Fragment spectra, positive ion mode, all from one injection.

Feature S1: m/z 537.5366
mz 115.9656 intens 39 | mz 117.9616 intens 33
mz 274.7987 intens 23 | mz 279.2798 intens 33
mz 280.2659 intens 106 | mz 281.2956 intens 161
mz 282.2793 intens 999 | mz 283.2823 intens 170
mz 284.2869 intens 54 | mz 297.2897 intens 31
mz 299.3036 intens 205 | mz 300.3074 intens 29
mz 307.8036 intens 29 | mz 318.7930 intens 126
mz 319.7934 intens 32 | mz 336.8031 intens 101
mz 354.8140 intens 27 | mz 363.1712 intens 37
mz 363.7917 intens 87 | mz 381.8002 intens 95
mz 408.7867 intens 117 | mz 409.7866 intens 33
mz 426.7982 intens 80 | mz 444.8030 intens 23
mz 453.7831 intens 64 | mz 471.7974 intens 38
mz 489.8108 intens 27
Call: Likely formula C34H68N2O2 ([M+H]+, ion C34H69N2O2+). It comes off at 678 s.
Ranked candidates for C34H68N2O2 [M+H]+: N-[2-(hexadecanoylamino)ethyl]hexadecanamide, CCCCCCCCCCCCCCCC(=O)NCCNC(=O)CCCCCCCCCCCCCCC 34% | 2-hexyl-N-[2-(2-hexyldecanoylamino)ethyl]decanamide, CCCCCCCCC(CCCCCC)C(=O)NCCNC(=O)C(CCCCCC)CCCCCCCC 5% | something else 61%
Fragment ions: m/z 282.2793 C18H36NO+ | m/z 281.2956 C18H37N2+

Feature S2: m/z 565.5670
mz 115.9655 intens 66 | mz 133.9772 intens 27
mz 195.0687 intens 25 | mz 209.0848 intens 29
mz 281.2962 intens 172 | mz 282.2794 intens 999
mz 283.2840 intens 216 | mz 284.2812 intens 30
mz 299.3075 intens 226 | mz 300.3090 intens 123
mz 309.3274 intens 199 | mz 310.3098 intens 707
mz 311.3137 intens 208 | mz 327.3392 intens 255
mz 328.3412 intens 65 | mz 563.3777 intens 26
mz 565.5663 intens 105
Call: [M+H]+ of C36H72N2O2; probably N-[2-(hexadecanoylamino)ethyl]octadecanamide, CCCCCCCCCCCCCCCCCC(=O)NCCNC(=O)CCCCCCCCCCCCCCC or a near isomer. Likely class: Fatty Acyls. It comes off at 684 s.
Ranked candidates for C36H72N2O2 [M+H]+: N-[2-(hexadecanoylamino)ethyl]octadecanamide, CCCCCCCCCCCCCCCCCC(=O)NCCNC(=O)CCCCCCCCCCCCCCC 73% | something else 27%
Fragment ions: m/z 565.5663 precursor | m/z 310.3098 C20H40NO+ | m/z 309.3274 C20H41N2+ | m/z 299.3075 C18H39N2O+ | m/z 282.2794 C18H36NO+ | m/z 281.2962 C18H37N2+

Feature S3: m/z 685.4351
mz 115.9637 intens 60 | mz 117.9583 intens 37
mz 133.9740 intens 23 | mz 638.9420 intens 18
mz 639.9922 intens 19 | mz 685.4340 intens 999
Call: Tentatively Tris(2,4-di-tert-butylphenyl)phosphate, CC(C)(C)c1ccc(OP(=O)(Oc2ccc(C(C)(C)C)cc2C(C)(C)C)Oc2ccc(C(C)(C)C)cc2C(C)(C)C)c(C(C)(C)C)c1 (C42H63O4P, [M+Na]+). This scan alone may not settle the call. It comes off at 686 s.
Ranked candidates for C42H63O4P [M+Na]+: Tris(2,4-di-tert-butylphenyl)phosphate, CC(C)(C)c1ccc(OP(=O)(Oc2ccc(C(C)(C)C)cc2C(C)(C)C)Oc2ccc(C(C)(C)C)cc2C(C)(C)C)c(C(C)(C)C)c1 63% | something else 37%

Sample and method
Organism or sample type: Acinonyx jubatus
MS platform: maXis
Health: healthy
Material: feces
Treatment: diet change to new meat diet
Time: Day 11
Method: C18 positive ESI maXis
Study: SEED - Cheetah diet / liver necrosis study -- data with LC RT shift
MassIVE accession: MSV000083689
